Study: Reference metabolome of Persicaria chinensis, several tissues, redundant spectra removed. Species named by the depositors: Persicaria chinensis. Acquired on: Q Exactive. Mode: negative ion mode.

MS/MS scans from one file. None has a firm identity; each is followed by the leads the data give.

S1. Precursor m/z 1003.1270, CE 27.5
613.048[100] C27H17O17-
300.999[44]
631.059[44] C27H19O18-
85.030[41] C4H5O2-
161.025[38] C9H5O3-
353.052[28] C15H13O10-
247.025[26] C12H7O6-
147.030[21] C5H7O5-
135.045[21] C8H7O2-
123.009[20]
-> Best ion formula, uncertain: C42H35O29-.

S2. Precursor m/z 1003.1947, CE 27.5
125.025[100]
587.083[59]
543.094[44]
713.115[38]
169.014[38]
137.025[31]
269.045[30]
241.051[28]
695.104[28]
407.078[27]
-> Fragments with one fitting formula: 125.025 C6H5O3-.

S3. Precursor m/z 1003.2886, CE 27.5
673.214[100] C33H37O15-
674.216[16]
169.015[14] C7H5O5-
125.025[12] C6H5O3-
123.009[9]
168.007[7]
151.004[5]
139.004[3]
107.014[3]
140.012[3]
-> Best ion formula, uncertain: C50H51O22-.

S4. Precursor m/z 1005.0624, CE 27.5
300.999[100]
897.042[24]
915.058[24] C41H23O25- loss of H7ClO3
229.015[20]
298.983[19]
275.020[17] C13H7O7-
933.059[14]
270.988[13]
273.005[12]
299.992[11]
-> Ion C41H30ClO28-, likely [M+Cl]- of C41H30O28; structure open.

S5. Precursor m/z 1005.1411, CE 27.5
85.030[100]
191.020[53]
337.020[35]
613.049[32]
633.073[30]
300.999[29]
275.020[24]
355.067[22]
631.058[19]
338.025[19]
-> Fragments with one fitting formula: 85.030 C4H5O2-.

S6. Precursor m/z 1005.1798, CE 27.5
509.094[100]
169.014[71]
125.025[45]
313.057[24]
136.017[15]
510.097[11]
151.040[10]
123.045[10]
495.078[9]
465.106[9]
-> Fragments with one fitting formula: 125.025 C6H5O3-, 123.045 C7H7O2-.

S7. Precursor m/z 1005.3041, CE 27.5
145.030[100] C9H5O2-
117.035[55] C8H5O-
809.231[16] C40H41O18- loss of C10H12O4
119.050[13] C8H7O-
163.040[10] C9H7O3-
663.193[9] C31H35O16-
487.146[5] C21H27O13-
150.032[5]
146.033[4]
165.056[4]
-> Best ion formula, uncertain: C50H53O22-.

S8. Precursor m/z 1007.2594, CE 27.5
145.030[100] C9H5O2-
1007.261[79] C46H52ClO23- precursor
119.050[59] C8H7O-
117.035[43] C8H5O-
160.017[39]
163.040[37] C9H7O3-
175.040[35] C10H7O3-
861.221[35] C37H46ClO21- loss of C9H6O2
193.051[30] C10H9O4-
185.022[29] C5H10ClO5-
-> Best ion formula, uncertain: C46H52ClO23-.

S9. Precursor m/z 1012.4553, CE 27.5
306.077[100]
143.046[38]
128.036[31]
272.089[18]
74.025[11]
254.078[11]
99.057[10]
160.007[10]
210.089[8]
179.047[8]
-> Fragments with one fitting formula: 143.046 C5H7N2O3-, 128.036 C5H6NO3-, 99.057 C4H7N2O-, 74.025 C2H4NO2-.

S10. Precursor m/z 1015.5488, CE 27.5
309.207[100] C18H29O4-
307.192[79] C18H27O4-
209.118[49] C12H17O3-
325.202[46] C18H29O5-
291.197[33] C18H27O3-
171.103[33] C9H15O3-
397.135[32] C15H25O12-
71.014[29] C3H3O2-
705.334[19] C33H53O16-
89.024[19] C3H5O3-
-> Ion C51H83O20-, likely [M-H]- of C51H84O20; structure open.

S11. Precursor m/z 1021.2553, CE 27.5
145.030[100] C9H5O2-
117.035[54] C8H5O-
160.017[40]
985.278[28] C50H49O21- loss of HCl
175.040[27] C10H7O3-
839.242[13] C41H43O19- loss of C9H7ClO2
132.022[13]
397.141[11]
92.051[11]
809.230[11]
-> Ion C50H50ClO21-, likely [M+Cl]- of C50H50O21; structure open.
Possible structures for C50H50O21 [M+Cl]- (probability): lapathoside A, COc1cc(C=CC(=O)OCC2OC(OC3(COC(=O)C=Cc4ccc(O)c(OC)c4)OC(COC(=O)C=Cc4ccc(O)cc4)C(O)C3OC(=O)C=Cc3ccc(O)cc3)C(O)C(O)C2O)ccc1O (15%); COc1cc(C=CC(=O)OCC2OC(OC3(CO)OC(COC(=O)C=Cc4ccc(O)cc4)C(O)C3OC(=O)C=Cc3ccc(O)cc3)C(O)C(OC(=O)C=Cc3ccc(O)c(OC)c3)C2O)ccc1O (4%); none of these (81%)

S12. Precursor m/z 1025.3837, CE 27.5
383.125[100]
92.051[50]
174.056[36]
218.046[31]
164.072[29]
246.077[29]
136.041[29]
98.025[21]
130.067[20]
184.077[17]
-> Fragments with one fitting formula: 130.067 C9H8N-, 98.025 C4H4NO2-, 92.051 C6H6N-.

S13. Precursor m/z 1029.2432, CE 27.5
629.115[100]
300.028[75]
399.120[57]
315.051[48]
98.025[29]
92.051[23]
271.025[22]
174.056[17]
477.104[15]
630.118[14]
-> Fragments with one fitting formula: 98.025 C4H4NO2-, 92.051 C6H6N-.

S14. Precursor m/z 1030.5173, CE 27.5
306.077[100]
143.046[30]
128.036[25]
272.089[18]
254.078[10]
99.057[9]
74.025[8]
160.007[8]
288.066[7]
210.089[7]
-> Fragments with one fitting formula: 143.046 C5H7N2O3-, 128.036 C5H6NO3-, 99.057 C4H7N2O-, 74.025 C2H4NO2-.

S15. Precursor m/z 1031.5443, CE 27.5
307.192[100] C18H27O4-
209.118[71] C12H17O3-
325.202[48] C18H29O5-
171.103[39] C9H15O3-
397.136[29] C15H25O12-
705.333[23] C33H53O16-
153.092[21] C9H13O2-
101.025[17] C4H5O3-
1013.533[15] C51H81O20- loss of H2O
89.025[15] C3H5O3-
-> Best ion formula, uncertain: C51H83O21-.
